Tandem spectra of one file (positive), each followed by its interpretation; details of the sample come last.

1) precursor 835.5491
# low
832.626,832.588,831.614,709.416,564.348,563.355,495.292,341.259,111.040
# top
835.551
Likely formula C45H80O12 ([M+Na]+, ion C45H80NaO12+). Another ion of the same compound would help confirm this. Observed at 9.3 min.

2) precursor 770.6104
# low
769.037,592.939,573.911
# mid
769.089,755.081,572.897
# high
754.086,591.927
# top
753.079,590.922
Composition C44H84NO9+; not identified further. A better scan would help confirm this. Some main peaks are unassigned, so the spectrum may be mixed. Observed at 9.8 min.

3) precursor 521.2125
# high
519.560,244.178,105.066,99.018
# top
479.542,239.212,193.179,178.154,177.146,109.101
Best ion formula, uncertain: C28H34NaO8+. Another ion of the same compound would help confirm this. Observed at 9.5 min.

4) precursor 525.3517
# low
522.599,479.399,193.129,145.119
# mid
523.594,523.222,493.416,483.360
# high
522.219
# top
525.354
Best ion formula, uncertain: C31H50NaO5+. Another ion of the same compound would help confirm this. Observed at 9.4 min.

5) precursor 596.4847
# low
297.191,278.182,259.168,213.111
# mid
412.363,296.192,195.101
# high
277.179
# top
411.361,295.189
Likely formula C35H62O6 ([M+NH4]+, ion C35H66NO6+). A better scan would help confirm this. Observed at 9.4 min.

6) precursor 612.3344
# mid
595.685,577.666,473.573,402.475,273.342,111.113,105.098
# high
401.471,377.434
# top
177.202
Best ion formula, uncertain: C31H50NO11+. A better scan would help confirm this. Some main peaks are unassigned, so the spectrum may be mixed. Observed at 9.7 min.

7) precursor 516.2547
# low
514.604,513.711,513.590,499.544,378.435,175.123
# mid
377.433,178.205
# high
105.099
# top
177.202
Best ion formula, uncertain: C28H38NO8+. A better scan would help confirm this. Some main peaks are unassigned, so the spectrum may be mixed. Observed at 9.7 min.

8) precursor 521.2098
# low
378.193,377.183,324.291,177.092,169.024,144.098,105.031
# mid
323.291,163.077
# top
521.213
Best ion formula, uncertain: C28H34NaO8+. Another ion of the same compound would help confirm this. Observed at 9.4 min.

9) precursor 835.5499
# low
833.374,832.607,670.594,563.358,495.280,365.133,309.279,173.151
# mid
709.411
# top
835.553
Best ion formula, uncertain: C45H80NaO12+. Another ion of the same compound would help confirm this. Observed at 9.3 min.

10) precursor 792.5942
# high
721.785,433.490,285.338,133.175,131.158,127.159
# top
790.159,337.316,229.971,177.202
Composition C44H83NNaO9+; not identified further. Another ion of the same compound would help confirm this. Some main peaks are unassigned, so the spectrum may be mixed. Observed at 9.8 min.

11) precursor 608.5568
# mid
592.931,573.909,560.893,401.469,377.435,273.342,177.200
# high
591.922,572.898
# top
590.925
Likely inorganic or metal-containing ion. Observed at 9.6 min.

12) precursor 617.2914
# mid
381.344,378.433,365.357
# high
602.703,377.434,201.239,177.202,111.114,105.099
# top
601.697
Best ion formula, uncertain: C31H46NaO11+. Another ion of the same compound would help confirm this. Observed at 9.5 min.

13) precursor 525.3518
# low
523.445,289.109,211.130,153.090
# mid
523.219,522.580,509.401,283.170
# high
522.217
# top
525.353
Best ion formula, uncertain: C31H50NaO5+. Another ion of the same compound would help confirm this. Observed at 9.4 min.

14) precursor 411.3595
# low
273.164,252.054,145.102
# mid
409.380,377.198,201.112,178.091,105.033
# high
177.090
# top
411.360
Best ion formula, uncertain: C29H47O+. Possibly formed in the source. Observed at 9.4 min.

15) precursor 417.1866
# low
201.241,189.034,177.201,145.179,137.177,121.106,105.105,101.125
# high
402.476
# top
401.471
Best ion formula, uncertain: C21H30NaO7+. Another ion of the same compound would help confirm this. Some main peaks are unassigned, so the spectrum may be mixed. Observed at 9.5 min.

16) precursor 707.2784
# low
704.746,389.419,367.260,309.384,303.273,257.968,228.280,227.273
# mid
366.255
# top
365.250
Best ion formula, uncertain: C40H44NaO10+. Another ion of the same compound would help confirm this. Observed at 9.9 min.

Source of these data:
Sample origin: Homo sapiens
Instrument: maXis
Preparation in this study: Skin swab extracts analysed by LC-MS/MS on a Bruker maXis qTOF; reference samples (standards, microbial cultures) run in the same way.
Run details: material: skin swab
Project: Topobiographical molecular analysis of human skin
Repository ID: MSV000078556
